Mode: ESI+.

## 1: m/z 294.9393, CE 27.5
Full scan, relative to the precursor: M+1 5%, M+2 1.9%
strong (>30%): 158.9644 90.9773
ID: Reads as inorganic or metal-containing ion. Confidence 0.80. RT 1910 s.

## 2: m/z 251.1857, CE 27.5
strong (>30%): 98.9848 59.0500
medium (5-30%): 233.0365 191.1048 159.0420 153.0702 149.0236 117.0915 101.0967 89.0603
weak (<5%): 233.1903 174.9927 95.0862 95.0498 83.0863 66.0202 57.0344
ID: C12H27O5+; most likely C12H26O5 as [M+H]+. No structure assigned. The spectrum may be mixed. RT 1911 s.

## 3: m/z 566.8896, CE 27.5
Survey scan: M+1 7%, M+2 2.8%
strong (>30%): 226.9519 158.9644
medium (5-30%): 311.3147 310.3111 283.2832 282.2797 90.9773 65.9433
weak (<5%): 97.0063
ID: Likely salt cluster ion: C8O8F12Na5+. Confidence 0.82. RT 1911 s.

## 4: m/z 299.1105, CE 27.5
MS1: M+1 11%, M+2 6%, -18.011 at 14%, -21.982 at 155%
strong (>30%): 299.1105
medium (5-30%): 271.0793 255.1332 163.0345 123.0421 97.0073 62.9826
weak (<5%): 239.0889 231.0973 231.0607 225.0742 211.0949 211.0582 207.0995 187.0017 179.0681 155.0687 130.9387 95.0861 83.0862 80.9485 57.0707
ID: C12H20NaO7+; most likely C12H20O7 as [M+Na]+. No structure assigned. RT 1912 s.

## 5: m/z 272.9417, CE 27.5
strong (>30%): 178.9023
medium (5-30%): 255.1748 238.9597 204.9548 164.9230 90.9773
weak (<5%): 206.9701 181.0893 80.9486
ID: Reads as inorganic or metal-containing ion. Confidence 0.80. The spectrum may be mixed. RT 1912 s.

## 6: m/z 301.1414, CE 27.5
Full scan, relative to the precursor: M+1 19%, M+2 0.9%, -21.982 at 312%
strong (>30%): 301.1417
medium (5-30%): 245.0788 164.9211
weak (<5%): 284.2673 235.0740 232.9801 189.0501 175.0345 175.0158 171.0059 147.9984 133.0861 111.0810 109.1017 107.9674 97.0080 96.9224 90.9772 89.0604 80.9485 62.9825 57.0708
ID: Likely Dibutyl phthalate, CCCCOC(=O)c1ccccc1C(=O)OCCCC or a close isomer (C16H22O4, [M+Na]+). RT 1913 s.

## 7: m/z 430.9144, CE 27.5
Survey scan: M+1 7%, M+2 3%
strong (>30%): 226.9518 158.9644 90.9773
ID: Likely salt cluster ion: C6H6O12Na7+. Confidence 0.84. RT 1913 s.

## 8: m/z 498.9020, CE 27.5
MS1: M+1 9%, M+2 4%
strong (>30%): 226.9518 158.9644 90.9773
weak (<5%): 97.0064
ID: Likely salt cluster ion: C7H3O10F6Na6+. Confidence 0.96. RT 1914 s.

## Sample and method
Organism or sample type: Homo sapiens
Instrument: Thermo Q Exactive Orbitrap
Preparation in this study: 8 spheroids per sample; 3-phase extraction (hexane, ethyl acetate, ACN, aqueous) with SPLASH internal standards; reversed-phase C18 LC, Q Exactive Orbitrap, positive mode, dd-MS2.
Strain: TERT-hWA
Treatment: adipogenic differentiation cocktail
Material: Adipocyte spheroids
Extract: hexane phase
Method: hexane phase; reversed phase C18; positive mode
Time: day 0
Data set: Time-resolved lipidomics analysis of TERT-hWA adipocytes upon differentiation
